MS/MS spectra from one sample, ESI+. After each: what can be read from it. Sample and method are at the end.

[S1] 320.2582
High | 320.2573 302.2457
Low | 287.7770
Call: Ion formula C20H34NO2+; adduct and structure open. This scan alone may not settle the call. RT 4.8 min.

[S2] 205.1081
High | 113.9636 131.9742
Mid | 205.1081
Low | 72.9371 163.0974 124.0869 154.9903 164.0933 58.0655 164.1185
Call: Small ions: 163.0974 C8H11N4+, 124.0869 C6H10N3+. RT 11.8 min.

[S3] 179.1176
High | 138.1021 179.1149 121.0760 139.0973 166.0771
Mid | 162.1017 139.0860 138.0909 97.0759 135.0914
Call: Small ions: 139.0973 C6H11N4+, 139.0860 C7H11N2O+, 138.1021 C7H12N3+, 138.0909 C8H12NO+, 135.0914 C8H11N2+, 121.0760 C7H9N2+, 97.0759 C5H9N2+. RT 11.8 min.

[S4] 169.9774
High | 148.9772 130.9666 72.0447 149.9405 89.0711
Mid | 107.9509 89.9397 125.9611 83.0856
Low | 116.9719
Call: Reads as inorganic or metal-containing ion. RT 0.2 min.

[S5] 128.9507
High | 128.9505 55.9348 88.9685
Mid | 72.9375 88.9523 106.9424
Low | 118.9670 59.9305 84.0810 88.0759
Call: Reads as inorganic or metal-containing ion. RT 4.9 min.

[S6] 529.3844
High | 58.0655 [C3H8N+] 140.1432 [C9H18N+] 123.1166 [C9H15+]
Mid | 529.3832 [C28H53N2O7+ (precursor)] 342.2627 [C19H36NO4+ loss of C9H17NO3] 83.0855 [C6H11+]
Low | 482.3820 81.0700 [C6H9+] 84.0808 212.1639
Call: Ion C28H53N2O7+, likely [M+H]+ of C28H52N2O7; structure open. RT 5.0 min.

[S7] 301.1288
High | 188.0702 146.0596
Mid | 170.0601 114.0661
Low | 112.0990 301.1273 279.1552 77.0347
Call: Ranked ion formulas (unconfirmed): C15H17N4O3+ 0.76. If right, neutral C15H16N4O3, [M+H]+. Assuming C15H17N4O3+: fragment formulas: 188.0702 C11H10NO2+, 170.0601 C11H8NO+, 146.0596 C9H8NO+, 114.0661 C4H8N3O+. RT 2.2 min.

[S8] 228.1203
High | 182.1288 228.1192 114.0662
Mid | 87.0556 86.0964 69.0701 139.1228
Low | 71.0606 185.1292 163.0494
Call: Ion formula C9H19NNaO4+; adduct and structure open. This ion alone may not settle the call. RT 0.6 min.

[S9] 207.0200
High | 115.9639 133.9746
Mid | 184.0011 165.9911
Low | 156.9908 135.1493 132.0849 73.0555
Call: Reads as inorganic or metal-containing ion. This scan alone may not settle the call. RT 9.8 min.

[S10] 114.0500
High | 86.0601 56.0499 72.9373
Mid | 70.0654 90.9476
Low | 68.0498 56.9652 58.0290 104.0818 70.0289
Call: No confident match or formula. RT 0.4 min.

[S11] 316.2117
High | 270.2066 [C15H28NO3+ loss of CH2O2]
Mid | 316.2127 [C16H30NO5+ (precursor)] 238.1796 [C14H24NO2+ loss of C2H6O3]
Low | 81.0337 [C5H5O+]
Call: Ion C16H30NO5+, likely [M+H]+ of C16H29NO5; structure open. Class: Carboxylic acids and derivatives. RT 3.3 min.

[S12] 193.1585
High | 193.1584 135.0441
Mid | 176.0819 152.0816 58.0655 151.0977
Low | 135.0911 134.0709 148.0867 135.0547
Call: Tentative composition C13H21O+. The call may need more than this one scan. RT 11.8 min.

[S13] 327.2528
High | 57.0703 [C4H9+] 127.1116 [C8H15O+]
Mid | 327.2539 [C19H35O4+ (precursor)] 109.1013 [C8H13+]
Low | 123.0371 67.0544 [C5H7+] 221.1247 59.0091
Call: Tentative composition C19H35O4+. RT 7.5 min.

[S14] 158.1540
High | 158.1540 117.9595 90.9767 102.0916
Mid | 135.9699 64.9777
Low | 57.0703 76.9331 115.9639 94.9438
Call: Ion C9H20NO+, likely [M+H]+ of C9H19NO; structure open. RT 8.3 min.

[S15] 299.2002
High | 299.2000 [C20H27O2+ (precursor)] 145.1010 [C11H13+ loss of C9H14O2]
Low | 105.9599 76.0986
Call: Tentative composition C20H27O2+. RT 5.2 min.

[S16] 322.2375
High | 304.2261 [C19H30NO2+ loss of H2O] 322.2353 [C19H32NO3+ (precursor)]
Mid | 305.2302
Low | 272.1997 303.1335 113.8937 218.2644 105.9588
Call: Ion C19H32NO3+, likely [M+H]+ of C19H31NO3; structure open. This scan alone may not settle the call. RT 4.4 min.

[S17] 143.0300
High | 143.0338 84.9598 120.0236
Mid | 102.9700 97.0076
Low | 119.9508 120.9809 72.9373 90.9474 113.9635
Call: Reads as inorganic or metal-containing ion. RT 0.1 min.

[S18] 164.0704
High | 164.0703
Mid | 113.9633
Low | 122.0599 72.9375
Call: Tentative composition C9H10NO2+. RT 2.4 min.

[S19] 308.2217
High | 308.2211 [C18H30NO3+ (precursor)] 290.2108 [C18H28NO2+ loss of H2O]
Low | 291.2122 77.9058 65.8877
Call: Ion C18H30NO3+, likely [M+H]+ of C18H29NO3; structure open. RT 3.9 min.
Possible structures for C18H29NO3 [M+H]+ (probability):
  O=C(O)CC1(CN2CC3(CCCCC3)CC2=O)CCCCC1 0.26
  not listed 0.74

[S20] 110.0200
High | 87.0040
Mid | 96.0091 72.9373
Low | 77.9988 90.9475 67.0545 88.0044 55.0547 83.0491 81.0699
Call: Probably not a sample metabolite as such: magnesium adduct ion, MgC2H4N3O+. This scan alone may not settle the call. RT 5.6 min.

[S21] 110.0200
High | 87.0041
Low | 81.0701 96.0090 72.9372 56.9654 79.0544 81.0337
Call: Probably not a sample metabolite as such: magnesium adduct ion, MgC2H4N3O+. This scan alone may not settle the call. RT 1.5 min.

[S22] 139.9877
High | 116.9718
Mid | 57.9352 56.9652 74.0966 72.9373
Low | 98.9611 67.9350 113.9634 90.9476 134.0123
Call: Reads as inorganic or metal-containing ion. RT 5.6 min.

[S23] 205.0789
High | 164.0403 [C8H8N2S+•] 205.0798 [C11H13N2S+ (precursor)]
Mid | 188.0706 146.0601
Low | 84.9594 118.0655 67.9229 57.9390
Call: Ion C11H13N2S+, likely [M+H]+ of C11H12N2S; structure open. RT 2.9 min.
Possible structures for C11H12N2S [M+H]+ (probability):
  1-methyl-2-prop-2-enylsulfanylbenzimidazole, C=CCSc1nc2ccccc2n1C 0.07
  6-methyl-2-prop-2-enylsulfanyl-1H-benzimidazole, C=CCSc1nc2ccc(C)cc2[nH]1 0.05
  6-methyl-3-prop-2-enyl-1,3-benzothiazol-2-imine, C=CCn1c(=N)sc2cc(C)ccc21 0.03
  not listed 0.85

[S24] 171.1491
High | 171.1491 [C9H19N2O+ (precursor)] 89.0709 [C3H9N2O+ loss of C6H10] 72.0447 [C3H6NO+ loss of C6H13N]
Mid | 130.0611 116.9716
Low | 83.0856 [C6H11+ loss of C3H8N2O] 70.8880
Call: Tentatively 3-Cyclohexyl-1,1-dimethylurea, CN(C)C(=O)NC1CCCCC1 (C9H18N2O, [M+H]+). RT 11.7 min.
Possible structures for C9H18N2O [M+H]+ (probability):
  3-Cyclohexyl-1,1-dimethylurea, CN(C)C(=O)NC1CCCCC1 0.52
  not listed 0.48

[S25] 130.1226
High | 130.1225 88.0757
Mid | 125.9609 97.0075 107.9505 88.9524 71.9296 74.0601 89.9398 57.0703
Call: Ion C7H16NO+, likely [M+H]+ of C7H15NO; structure open. RT 3.3 min.

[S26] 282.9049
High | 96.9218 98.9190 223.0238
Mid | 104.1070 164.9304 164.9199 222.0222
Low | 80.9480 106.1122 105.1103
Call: Reads as inorganic or metal-containing ion. This scan alone may not settle the call. RT 0.2 min.

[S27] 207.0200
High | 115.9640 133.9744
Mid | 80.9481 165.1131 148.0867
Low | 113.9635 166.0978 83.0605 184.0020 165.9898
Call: No annotation. RT 8.3 min.

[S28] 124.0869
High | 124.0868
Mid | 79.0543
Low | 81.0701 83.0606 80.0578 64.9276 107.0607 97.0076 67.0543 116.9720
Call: Ion C6H10N3+, likely [M+H]+ of C6H9N3; structure open. RT 2.9 min.

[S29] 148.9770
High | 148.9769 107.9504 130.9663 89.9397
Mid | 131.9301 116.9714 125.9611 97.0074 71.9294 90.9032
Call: Reads as inorganic or metal-containing ion. RT 1.3 min.

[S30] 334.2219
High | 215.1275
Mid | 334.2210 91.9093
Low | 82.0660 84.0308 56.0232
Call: Ranked ion formulas (unconfirmed): C16H32NO6+ 0.29. RT 2.7 min.

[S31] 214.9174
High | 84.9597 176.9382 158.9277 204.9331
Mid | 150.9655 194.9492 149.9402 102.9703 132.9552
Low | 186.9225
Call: Reads as inorganic or metal-containing ion. RT 12.0 min.

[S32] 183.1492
High | 72.0810 [C4H10N+ loss of C6H9NO]
Low | 57.0702 [C4H9+ loss of C6H10N2O] 90.0512 66.0340 [C4H4N+ loss of C6H15NO] 59.0818
Call: Ion C10H19N2O+, likely [M+H]+ of C10H18N2O; structure open. Class: Carboxylic acids and derivatives. RT 3.4 min.

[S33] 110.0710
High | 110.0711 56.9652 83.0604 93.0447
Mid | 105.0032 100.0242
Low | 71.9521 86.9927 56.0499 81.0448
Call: Ion C5H8N3+, likely [M+H]+ of C5H7N3; structure open. RT 0.3 min.

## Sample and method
Organism or sample type: Mus musculus
Acquired on: Q Exactive
Setting: chronic disruption of rhythms
Time: day 64
Latitude and longitude as deposited: 40.10 N, 107.25 W
Material: blood plasma
Treatment: vehicle (borate-buffered saline)
Method: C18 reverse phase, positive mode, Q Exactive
Strain: C57BL/6N
Social defeat: yes
Dataset: ONR Primary - plasma
